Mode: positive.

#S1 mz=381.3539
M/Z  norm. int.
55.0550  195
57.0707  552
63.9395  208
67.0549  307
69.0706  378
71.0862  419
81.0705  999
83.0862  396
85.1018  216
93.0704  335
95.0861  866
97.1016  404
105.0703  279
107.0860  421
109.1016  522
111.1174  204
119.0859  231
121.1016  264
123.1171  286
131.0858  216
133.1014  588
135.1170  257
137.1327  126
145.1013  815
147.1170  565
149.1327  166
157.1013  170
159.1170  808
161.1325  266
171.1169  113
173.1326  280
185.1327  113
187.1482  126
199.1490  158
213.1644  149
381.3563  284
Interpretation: Small ions: 173.1326 C13H17+, 171.1169 C13H15+, 161.1325 C12H17+, 159.1170 C12H15+, 157.1013 C12H13+, 149.1327 C11H17+, 145.1013 C11H13+, 137.1327 C10H17+, 131.0858 C10H11+, 119.0859 C9H11+, 111.1174 C8H15+, 109.1016 C8H13+, 107.0860 C8H11+, 105.0703 C8H9+, 97.1016 C7H13+, 95.0861 C7H11+, 93.0704 C7H9+, 85.1018 C6H13+, 83.0862 C6H11+, 81.0705 C6H9+, 71.0862 C5H11+, 69.0706 C5H9+, 67.0549 C5H7+, 57.0707 C4H9+, 55.0550 C4H7+. Retention time: 7.5 min.

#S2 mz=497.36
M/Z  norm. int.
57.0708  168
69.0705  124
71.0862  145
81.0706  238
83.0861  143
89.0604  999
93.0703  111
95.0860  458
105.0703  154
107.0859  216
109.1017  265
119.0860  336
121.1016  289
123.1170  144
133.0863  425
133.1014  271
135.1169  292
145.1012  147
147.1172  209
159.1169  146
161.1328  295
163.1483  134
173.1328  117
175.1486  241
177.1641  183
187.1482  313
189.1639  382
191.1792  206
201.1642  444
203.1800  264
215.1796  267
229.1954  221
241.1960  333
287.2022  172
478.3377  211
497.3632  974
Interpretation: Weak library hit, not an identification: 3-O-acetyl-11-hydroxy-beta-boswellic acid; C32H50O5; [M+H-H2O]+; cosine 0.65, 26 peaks. Small ions: 173.1328 C13H17+, 163.1483 C12H19+, 161.1328 C12H17+, 159.1169 C12H15+, 145.1012 C11H13+, 119.0860 C9H11+, 109.1017 C8H13+, 107.0859 C8H11+, 105.0703 C8H9+, 95.0860 C7H11+, 93.0703 C7H9+, 89.0604 C4H9O2+, 83.0861 C6H11+, 81.0706 C6H9+, 71.0862 C5H11+, 69.0705 C5H9+. Often a marker: 89.0604 (polyethylene glycol unit); isomers are possible. Retention time: 7.5 min.

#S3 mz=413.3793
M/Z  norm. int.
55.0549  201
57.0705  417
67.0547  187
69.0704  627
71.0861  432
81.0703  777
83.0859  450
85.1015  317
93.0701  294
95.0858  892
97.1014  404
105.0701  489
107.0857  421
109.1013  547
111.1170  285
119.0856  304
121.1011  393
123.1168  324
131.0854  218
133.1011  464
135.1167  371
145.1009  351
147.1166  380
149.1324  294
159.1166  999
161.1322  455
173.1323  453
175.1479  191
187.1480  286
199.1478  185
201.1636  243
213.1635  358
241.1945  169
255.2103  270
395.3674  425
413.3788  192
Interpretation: Small ions: 173.1323 C13H17+, 161.1322 C12H17+, 159.1166 C12H15+, 149.1324 C11H17+, 145.1009 C11H13+, 131.0854 C10H11+, 119.0856 C9H11+, 111.1170 C8H15+, 109.1013 C8H13+, 107.0857 C8H11+, 105.0701 C8H9+, 97.1014 C7H13+, 95.0858 C7H11+, 93.0701 C7H9+, 85.1015 C6H13+, 83.0859 C6H11+, 81.0703 C6H9+, 71.0861 C5H11+, 69.0704 C5H9+, 67.0547 C5H7+, 57.0705 C4H9+, 55.0549 C4H7+. Retention time: 7.5 min.

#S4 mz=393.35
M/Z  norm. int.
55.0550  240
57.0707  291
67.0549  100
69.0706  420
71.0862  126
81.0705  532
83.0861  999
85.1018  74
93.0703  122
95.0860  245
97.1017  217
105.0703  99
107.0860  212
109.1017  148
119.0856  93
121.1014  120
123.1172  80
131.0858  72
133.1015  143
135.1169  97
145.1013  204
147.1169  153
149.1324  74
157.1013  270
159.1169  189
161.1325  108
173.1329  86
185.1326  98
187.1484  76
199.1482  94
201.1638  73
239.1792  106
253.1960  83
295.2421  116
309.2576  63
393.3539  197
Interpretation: Small ions: 173.1329 C13H17+, 161.1325 C12H17+, 159.1169 C12H15+, 157.1013 C12H13+, 149.1324 C11H17+, 145.1013 C11H13+, 131.0858 C10H11+, 119.0856 C9H11+, 109.1017 C8H13+, 107.0860 C8H11+, 105.0703 C8H9+, 97.1017 C7H13+, 95.0860 C7H11+, 93.0703 C7H9+, 85.1018 C6H13+, 83.0861 C6H11+, 81.0705 C6H9+, 71.0862 C5H11+, 69.0706 C5H9+, 67.0549 C5H7+, 57.0707 C4H9+, 55.0550 C4H7+. Retention time: 7.5 min.

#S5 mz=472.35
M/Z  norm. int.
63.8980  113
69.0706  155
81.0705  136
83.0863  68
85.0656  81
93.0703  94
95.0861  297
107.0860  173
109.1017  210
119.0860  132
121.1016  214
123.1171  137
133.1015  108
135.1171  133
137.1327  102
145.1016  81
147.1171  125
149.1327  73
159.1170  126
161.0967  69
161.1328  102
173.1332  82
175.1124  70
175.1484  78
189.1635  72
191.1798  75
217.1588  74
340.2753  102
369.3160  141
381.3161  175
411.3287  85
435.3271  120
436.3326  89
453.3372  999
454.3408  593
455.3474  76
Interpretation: Best ion formula, uncertain: C30H47O4+. The selected precursor is its M+1 isotope peak. Confidence 0.87. Retention time: 7.5 min.

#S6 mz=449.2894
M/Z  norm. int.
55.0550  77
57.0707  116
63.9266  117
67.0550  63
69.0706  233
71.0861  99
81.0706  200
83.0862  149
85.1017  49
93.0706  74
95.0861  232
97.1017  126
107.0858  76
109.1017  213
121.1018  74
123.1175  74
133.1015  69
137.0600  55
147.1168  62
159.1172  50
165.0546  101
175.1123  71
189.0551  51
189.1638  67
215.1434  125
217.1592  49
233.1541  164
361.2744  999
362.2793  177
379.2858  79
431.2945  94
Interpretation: Small ions: 159.1172 C12H15+, 109.1017 C8H13+, 107.0858 C8H11+, 97.1017 C7H13+, 95.0861 C7H11+, 93.0706 C7H9+, 83.0862 C6H11+, 81.0706 C6H9+, 71.0861 C5H11+, 69.0706 C5H9+, 67.0550 C5H7+, 57.0707 C4H9+, 55.0550 C4H7+. Retention time: 7.5 min.

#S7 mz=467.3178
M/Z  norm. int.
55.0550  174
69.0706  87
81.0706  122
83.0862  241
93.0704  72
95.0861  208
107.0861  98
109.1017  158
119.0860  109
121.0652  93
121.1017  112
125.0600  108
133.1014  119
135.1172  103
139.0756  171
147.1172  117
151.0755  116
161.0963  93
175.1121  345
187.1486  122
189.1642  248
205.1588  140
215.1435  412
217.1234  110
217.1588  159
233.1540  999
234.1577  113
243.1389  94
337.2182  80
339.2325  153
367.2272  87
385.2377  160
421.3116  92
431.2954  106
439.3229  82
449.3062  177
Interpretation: Small ions: 125.0600 C7H9O2+, 121.0652 C8H9O+, 119.0860 C9H11+, 109.1017 C8H13+, 107.0861 C8H11+, 95.0861 C7H11+, 93.0704 C7H9+, 83.0862 C6H11+, 81.0706 C6H9+, 69.0706 C5H9+, 55.0550 C4H7+. Retention time: 7.5 min.

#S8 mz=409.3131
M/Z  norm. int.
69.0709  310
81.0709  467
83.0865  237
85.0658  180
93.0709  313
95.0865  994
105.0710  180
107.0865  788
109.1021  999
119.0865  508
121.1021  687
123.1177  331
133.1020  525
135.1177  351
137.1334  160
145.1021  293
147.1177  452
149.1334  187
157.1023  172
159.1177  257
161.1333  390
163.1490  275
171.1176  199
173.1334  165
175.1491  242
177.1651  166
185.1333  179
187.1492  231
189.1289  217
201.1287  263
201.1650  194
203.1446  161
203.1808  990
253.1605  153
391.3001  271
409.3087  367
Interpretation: Small ions: 173.1334 C13H17+, 171.1176 C13H15+, 163.1490 C12H19+, 161.1333 C12H17+, 159.1177 C12H15+, 149.1334 C11H17+, 145.1021 C11H13+, 137.1334 C10H17+, 119.0865 C9H11+. Retention time: 7.5 min.

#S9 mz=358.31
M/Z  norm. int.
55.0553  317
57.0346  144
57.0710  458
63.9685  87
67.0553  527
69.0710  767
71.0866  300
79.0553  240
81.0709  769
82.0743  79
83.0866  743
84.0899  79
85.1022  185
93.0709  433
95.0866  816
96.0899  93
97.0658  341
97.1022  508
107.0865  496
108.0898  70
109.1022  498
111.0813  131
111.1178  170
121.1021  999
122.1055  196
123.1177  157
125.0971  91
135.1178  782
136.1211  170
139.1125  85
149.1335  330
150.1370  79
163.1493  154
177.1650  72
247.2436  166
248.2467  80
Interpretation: Small ions: 149.1335 C11H17+, 139.1125 C9H15O+, 111.0813 C7H11O+. Retention time: 7.5 min.

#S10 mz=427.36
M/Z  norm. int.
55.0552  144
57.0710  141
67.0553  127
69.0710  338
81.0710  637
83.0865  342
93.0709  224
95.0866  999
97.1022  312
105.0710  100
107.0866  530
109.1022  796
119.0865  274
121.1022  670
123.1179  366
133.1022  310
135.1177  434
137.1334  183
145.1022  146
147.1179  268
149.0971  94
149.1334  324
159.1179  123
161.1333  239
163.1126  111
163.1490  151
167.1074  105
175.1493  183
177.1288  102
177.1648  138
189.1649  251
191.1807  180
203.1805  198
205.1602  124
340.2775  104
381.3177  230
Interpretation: Small ions: 167.1074 C10H15O2+, 163.1490 C12H19+, 163.1126 C11H15O+, 161.1333 C12H17+, 149.1334 C11H17+, 137.1334 C10H17+, 119.0865 C9H11+. Retention time: 7.5 min.

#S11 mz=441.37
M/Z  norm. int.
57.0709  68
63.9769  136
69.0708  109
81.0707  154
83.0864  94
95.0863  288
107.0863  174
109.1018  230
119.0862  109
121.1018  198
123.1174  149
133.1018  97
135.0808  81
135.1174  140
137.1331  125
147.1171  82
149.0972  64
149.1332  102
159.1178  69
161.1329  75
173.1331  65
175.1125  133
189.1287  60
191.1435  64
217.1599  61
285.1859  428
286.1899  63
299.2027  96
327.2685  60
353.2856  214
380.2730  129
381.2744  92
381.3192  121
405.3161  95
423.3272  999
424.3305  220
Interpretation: Small ions: 173.1331 C13H17+, 161.1329 C12H17+, 159.1178 C12H15+, 149.1332 C11H17+, 137.1331 C10H17+, 135.0808 C9H11O+, 119.0862 C9H11+, 109.1018 C8H13+, 107.0863 C8H11+, 95.0863 C7H11+, 83.0864 C6H11+, 81.0707 C6H9+. Retention time: 7.5 min.

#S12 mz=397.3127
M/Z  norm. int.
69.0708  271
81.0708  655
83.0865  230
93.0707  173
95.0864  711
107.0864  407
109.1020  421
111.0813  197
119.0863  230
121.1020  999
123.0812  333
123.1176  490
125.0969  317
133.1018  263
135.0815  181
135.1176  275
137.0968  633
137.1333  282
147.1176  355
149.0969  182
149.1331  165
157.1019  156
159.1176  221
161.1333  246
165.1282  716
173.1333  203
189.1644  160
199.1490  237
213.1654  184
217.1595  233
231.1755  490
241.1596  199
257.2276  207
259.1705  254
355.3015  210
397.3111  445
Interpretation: Small ions: 173.1333 C13H17+, 165.1282 C11H17O+, 161.1333 C12H17+, 159.1176 C12H15+, 157.1019 C12H13+, 149.1331 C11H17+, 149.0969 C10H13O+, 137.1333 C10H17+, 137.0968 C9H13O+, 125.0969 C8H13O+, 123.0812 C8H11O+, 119.0863 C9H11+, 111.0813 C7H11O+, 109.1020 C8H13+, 107.0864 C8H11+, 95.0864 C7H11+, 93.0707 C7H9+. Retention time: 7.6 min.

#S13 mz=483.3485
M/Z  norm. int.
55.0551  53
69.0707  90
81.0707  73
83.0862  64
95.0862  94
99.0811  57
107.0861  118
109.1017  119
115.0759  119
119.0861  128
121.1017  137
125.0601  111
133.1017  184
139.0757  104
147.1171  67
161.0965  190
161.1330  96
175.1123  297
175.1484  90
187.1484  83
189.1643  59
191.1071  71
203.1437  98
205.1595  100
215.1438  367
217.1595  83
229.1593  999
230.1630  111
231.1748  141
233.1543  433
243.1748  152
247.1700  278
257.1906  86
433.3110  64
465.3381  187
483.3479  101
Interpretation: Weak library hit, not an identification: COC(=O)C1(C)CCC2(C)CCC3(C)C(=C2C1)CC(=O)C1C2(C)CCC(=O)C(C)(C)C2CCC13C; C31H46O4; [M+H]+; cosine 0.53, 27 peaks. Small ions: 161.1330 C12H17+, 125.0601 C7H9O2+, 119.0861 C9H11+, 115.0759 C6H11O2+, 109.1017 C8H13+, 107.0861 C8H11+, 99.0811 C6H11O+, 95.0862 C7H11+, 83.0862 C6H11+, 81.0707 C6H9+, 69.0707 C5H9+. Retention time: 7.6 min.

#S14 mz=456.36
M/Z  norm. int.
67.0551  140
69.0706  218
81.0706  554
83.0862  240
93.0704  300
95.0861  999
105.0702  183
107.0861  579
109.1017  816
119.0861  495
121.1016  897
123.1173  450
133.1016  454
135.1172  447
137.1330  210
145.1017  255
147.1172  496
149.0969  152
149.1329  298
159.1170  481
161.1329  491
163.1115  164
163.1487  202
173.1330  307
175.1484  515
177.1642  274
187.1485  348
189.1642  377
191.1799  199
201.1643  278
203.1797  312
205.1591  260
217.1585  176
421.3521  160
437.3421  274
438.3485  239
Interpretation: Small ions: 173.1330 C13H17+, 163.1487 C12H19+, 161.1329 C12H17+, 159.1170 C12H15+, 149.1329 C11H17+, 149.0969 C10H13O+, 145.1017 C11H13+, 137.1330 C10H17+, 119.0861 C9H11+, 109.1017 C8H13+, 107.0861 C8H11+, 105.0702 C8H9+, 95.0861 C7H11+, 93.0704 C7H9+, 83.0862 C6H11+, 81.0706 C6H9+, 69.0706 C5H9+. Retention time: 7.6 min.

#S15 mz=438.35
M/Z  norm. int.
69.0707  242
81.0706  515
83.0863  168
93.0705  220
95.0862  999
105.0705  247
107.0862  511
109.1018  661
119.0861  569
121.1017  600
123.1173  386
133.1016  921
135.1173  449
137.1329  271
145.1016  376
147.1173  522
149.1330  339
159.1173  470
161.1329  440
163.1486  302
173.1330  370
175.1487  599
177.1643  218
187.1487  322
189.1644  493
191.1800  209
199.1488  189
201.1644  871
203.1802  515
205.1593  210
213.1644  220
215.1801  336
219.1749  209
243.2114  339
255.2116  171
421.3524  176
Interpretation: Small ions: 173.1330 C13H17+, 163.1486 C12H19+, 161.1329 C12H17+, 159.1173 C12H15+, 149.1330 C11H17+, 145.1016 C11H13+, 137.1329 C10H17+, 119.0861 C9H11+, 109.1018 C8H13+, 107.0862 C8H11+, 105.0705 C8H9+, 95.0862 C7H11+, 93.0705 C7H9+, 83.0863 C6H11+, 81.0706 C6H9+, 69.0707 C5H9+. Retention time: 7.6 min.

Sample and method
Species: Euphorbiaceae
Instrument: Q-Exactive Plus
Preparation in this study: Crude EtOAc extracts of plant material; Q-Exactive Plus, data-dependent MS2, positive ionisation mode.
Material: plant crude extract
Extract: ethyl acetate
Setting: New Caledonia
Method: Q-Exactive Plus, ddMS2, positive mode
Study: New Caledonian Euphorbiaceae part1
